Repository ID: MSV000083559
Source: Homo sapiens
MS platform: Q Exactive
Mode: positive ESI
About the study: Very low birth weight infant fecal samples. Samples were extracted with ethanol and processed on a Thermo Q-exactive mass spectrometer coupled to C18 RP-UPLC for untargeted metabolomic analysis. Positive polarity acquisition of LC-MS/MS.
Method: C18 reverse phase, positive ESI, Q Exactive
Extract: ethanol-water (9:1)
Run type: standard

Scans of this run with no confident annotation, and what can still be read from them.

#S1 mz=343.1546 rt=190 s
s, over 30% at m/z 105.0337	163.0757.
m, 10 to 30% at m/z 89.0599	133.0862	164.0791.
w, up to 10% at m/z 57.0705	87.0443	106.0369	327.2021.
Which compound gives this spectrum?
Tentatively Di(propylene glycol) dibenzoate, CC(COCC(C)OC(=O)c1ccccc1)OC(=O)c1ccccc1 (C20H22O5, [M+H]+). Likely class: Benzene and substituted derivatives. Estimated probability 0.59.
Ranked candidates for C20H22O5 [M+H]+: Di(propylene glycol) dibenzoate, CC(COCC(C)OC(=O)c1ccccc1)OC(=O)c1ccccc1, p=0.59; 2-(2-benzoyloxypropoxy)propyl benzoate, CC(COC(=O)c1ccccc1)OCC(C)OC(=O)c1ccccc1, p=0.11; 3-(3-benzoyloxypropoxy)propyl benzoate, O=C(OCCCOCCCOC(=O)c1ccccc1)c1ccccc1, p=0.10; 2-(1-benzoyloxypropan-2-yloxy)propyl benzoate, CC(COC(=O)c1ccccc1)OC(C)COC(=O)c1ccccc1, p=0.09; none of these, p=0.11
Peaks: 57.0705 C4H9+; 87.0443 C4H7O2+; 105.0337 C7H5O+; 163.0757 C10H11O2+

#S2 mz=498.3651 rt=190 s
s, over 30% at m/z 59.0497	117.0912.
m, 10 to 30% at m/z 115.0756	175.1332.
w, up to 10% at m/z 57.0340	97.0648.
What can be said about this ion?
C24H52NO9+; most likely C24H48O9 as [M+NH4]+. No structure assigned. Likely class: Organooxygen compounds. Estimated probability 0.88.
Peaks: 57.0340 C3H5O+; 59.0497 C3H7O+; 97.0648 C6H9O+; 115.0756 C6H11O2+; 117.0912 C6H13O2+; 175.1332 C9H19O3+

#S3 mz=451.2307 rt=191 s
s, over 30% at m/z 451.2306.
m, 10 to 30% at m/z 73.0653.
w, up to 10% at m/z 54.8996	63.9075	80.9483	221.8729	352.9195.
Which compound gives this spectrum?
Composition C22H36NaO8+; not identified further. This ion alone may not settle the call.

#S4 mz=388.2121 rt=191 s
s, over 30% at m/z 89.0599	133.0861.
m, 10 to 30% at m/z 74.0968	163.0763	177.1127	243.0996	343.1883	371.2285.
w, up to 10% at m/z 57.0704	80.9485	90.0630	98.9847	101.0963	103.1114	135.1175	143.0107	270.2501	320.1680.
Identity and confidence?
Tentative composition C22H30NO5+. Estimated probability 0.64.
Peaks: 57.0704 C4H9+; 74.0968 C4H12N+; 101.0963 C6H13O+; 135.1175 C10H15+; 163.0763 C10H11O2+

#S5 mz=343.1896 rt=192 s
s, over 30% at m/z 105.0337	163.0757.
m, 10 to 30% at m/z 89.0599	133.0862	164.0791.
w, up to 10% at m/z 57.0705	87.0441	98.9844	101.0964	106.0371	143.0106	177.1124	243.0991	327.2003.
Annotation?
By mass alone: 89.0599 C4H9O2+, 87.0441 C4H7O2+. Formula: undetermined. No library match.

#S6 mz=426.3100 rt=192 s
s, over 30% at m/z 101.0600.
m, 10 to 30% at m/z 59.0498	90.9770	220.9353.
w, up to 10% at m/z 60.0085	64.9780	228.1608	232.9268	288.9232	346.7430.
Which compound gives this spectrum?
C20H44NO8+; most likely C20H40O8 as [M+NH4]+. No structure assigned. This scan alone may not settle the call. Estimated probability 0.70.
Ranked candidates for C20H40O8 [M+NH4]+: CC(=O)OCC(C)OCC(C)OCC(C)OCC(C)OCC(C)OCC(C)O (in silico), p=0.08; CC(=O)OC(C)COC(C)COC(C)COC(C)COC(C)COC(C)CO (in silico), p=0.03; none of these, p=0.89
Peaks: 59.0498 C3H7O+; 101.0600 C5H9O2+; 228.1608 C12H22NO3+

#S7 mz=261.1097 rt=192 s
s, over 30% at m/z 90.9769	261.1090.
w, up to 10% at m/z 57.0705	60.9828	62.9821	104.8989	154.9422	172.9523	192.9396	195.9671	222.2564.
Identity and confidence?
Likely inorganic or metal-containing ion. Estimated probability 0.80.

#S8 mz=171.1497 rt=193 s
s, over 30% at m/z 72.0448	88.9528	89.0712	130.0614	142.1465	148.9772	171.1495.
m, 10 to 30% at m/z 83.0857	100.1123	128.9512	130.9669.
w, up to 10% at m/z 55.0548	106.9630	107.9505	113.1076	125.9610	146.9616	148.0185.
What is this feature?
C9H19N2O+; most likely C9H18N2O as [M+H]+. No structure assigned.

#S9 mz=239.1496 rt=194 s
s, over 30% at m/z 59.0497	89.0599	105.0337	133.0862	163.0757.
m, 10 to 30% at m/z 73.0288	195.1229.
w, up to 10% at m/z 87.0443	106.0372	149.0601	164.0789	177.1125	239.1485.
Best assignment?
Tentatively pentaethylene glycol, OCCOCCOCCOCCOCCO or a related isomer (C10H22O6, [M+H]+). Likely class: Organooxygen compounds. Estimated probability 0.63.
Ranked candidates for C10H22O6 [M+H]+: pentaethylene glycol, OCCOCCOCCOCCOCCO, p=0.27; none of these, p=0.73
Peaks: 59.0497 C3H7O+; 73.0288 C3H5O2+; 87.0443 C4H7O2+; 89.0599 C4H9O2+; 105.0337 C7H5O+; 133.0862 C6H13O3+; 177.1125 C8H17O4+; 195.1229 C8H19O5+; 239.1485 C10H23O6+ precursor

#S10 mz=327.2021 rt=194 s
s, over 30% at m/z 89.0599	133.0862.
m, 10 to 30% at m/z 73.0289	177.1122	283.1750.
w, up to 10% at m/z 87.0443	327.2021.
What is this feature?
Tentatively heptaethylene glycol, OCCOCCOCCOCCOCCOCCOCCO (C14H30O8, [M+H]+). Likely class: Organooxygen compounds. Estimated probability 0.59.
Ranked candidates for C14H30O8 [M+H]+: heptaethylene glycol, OCCOCCOCCOCCOCCOCCOCCO, p=0.59; none of these, p=0.41
Peaks: 73.0289 C3H5O2+; 87.0443 C4H7O2+; 89.0599 C4H9O2+; 133.0862 C6H13O3+; 177.1122 C8H17O4+; 283.1750 C12H27O7+; 327.2021 C14H31O8+ precursor

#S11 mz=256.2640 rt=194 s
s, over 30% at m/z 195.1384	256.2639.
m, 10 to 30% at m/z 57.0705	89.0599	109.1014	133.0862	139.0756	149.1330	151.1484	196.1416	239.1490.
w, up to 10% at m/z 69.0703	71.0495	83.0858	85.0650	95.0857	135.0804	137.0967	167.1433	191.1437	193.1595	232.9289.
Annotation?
Tentative composition C16H34NO+. Some main peaks are unassigned, so the spectrum may be mixed.

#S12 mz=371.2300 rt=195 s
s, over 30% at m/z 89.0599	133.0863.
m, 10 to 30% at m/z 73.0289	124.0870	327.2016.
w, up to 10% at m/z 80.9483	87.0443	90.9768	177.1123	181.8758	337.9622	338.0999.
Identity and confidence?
Tentatively Octaethylene glycol, OCCOCCOCCOCCOCCOCCOCCOCCO (C16H34O9, [M+H]+). Estimated probability 0.65.
Ranked candidates for C16H34O9 [M+H]+: Octaethylene glycol, OCCOCCOCCOCCOCCOCCOCCOCCO, p=0.65; none of these, p=0.35
Peaks: 73.0289 C3H5O2+; 87.0443 C4H7O2+; 89.0599 C4H9O2+; 133.0863 C6H13O3+; 177.1123 C8H17O4+; 327.2016 C14H31O8+

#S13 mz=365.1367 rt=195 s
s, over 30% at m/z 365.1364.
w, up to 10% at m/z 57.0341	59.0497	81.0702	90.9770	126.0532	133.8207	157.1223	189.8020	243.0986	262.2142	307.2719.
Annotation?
Tentative composition C20H22NaO5+. This scan alone may not settle the call.

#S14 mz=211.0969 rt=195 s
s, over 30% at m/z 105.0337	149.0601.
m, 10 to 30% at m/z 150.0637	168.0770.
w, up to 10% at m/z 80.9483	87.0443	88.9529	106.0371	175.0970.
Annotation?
Tentatively 2-(2-Hydroxyethoxy)ethyl benzoate, O=C(OCCOCCO)c1ccccc1 or a related isomer (C11H14O4, [M+H]+). Likely class: Benzene and substituted derivatives. Estimated probability 0.52.
Ranked candidates for C11H14O4 [M+H]+: 2-(2-Hydroxyethoxy)ethyl benzoate, O=C(OCCOCCO)c1ccccc1, p=0.44; none of these, p=0.56
Peaks: 87.0443 C4H7O2+; 105.0337 C7H5O+; 149.0601 C9H9O2+

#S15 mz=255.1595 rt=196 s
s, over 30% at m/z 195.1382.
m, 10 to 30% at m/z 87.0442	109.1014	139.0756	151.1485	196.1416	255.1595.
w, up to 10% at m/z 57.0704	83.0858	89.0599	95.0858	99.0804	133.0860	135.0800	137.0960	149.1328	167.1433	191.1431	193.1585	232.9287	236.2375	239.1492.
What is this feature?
C14H23O4+; most likely C14H22O4 as [M+H]+. No structure assigned. Estimated probability 0.88.
Peaks: 57.0704 C4H9+; 87.0442 C4H7O2+; 95.0858 C7H11+; 109.1014 C8H13+; 137.0960 C9H13O+; 139.0756 C8H11O2+; 149.1328 C11H17+; 151.1485 C11H19+; 167.1433 C11H19O+; 191.1431 C13H19O+; 195.1382 C12H19O2+; 255.1595 C14H23O4+ precursor
